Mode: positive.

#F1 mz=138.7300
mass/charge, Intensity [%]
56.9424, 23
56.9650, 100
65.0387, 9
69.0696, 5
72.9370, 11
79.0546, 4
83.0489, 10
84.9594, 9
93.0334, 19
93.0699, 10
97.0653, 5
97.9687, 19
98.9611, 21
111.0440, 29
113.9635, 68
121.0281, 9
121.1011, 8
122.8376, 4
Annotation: No annotation. RT = 24 s

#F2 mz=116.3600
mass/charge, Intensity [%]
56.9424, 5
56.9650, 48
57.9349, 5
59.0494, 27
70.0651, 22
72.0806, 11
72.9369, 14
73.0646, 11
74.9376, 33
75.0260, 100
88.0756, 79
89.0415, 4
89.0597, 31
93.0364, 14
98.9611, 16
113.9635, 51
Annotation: No annotation. RT = 24 s

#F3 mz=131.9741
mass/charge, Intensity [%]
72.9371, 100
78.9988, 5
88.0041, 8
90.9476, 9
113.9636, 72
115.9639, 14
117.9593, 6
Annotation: Likely inorganic or metal-containing ion. RT = 36 s

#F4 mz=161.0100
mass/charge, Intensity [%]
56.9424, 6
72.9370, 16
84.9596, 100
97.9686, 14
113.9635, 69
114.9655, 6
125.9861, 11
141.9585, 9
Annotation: Likely inorganic or metal-containing ion. RT = 50 s

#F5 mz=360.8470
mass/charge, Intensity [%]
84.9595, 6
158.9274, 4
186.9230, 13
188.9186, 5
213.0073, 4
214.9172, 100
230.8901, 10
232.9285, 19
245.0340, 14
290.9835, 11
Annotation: Likely inorganic or metal-containing ion. RT = 52 s

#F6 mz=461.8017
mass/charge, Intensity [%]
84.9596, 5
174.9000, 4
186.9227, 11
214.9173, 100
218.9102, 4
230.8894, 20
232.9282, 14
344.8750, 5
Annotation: Likely inorganic or metal-containing ion. RT = 53 s

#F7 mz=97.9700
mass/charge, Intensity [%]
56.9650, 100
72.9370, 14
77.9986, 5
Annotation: Likely inorganic or metal-containing ion. RT = 54 s

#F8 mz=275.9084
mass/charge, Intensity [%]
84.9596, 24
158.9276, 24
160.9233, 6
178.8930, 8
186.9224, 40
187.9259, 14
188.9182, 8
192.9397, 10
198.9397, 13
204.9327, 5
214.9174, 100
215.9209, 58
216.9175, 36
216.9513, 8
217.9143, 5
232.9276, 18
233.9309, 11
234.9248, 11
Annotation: Likely inorganic or metal-containing ion. RT = 55 s

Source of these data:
Organisms in the study include: Bacteria, Fungi
Instrument: Q Exactive Plus
Sample metadata: extract: 50% methanol soak; method: reverse phase LC-MS/MS, Q Exactive Plus; material: wood shavings extract
Data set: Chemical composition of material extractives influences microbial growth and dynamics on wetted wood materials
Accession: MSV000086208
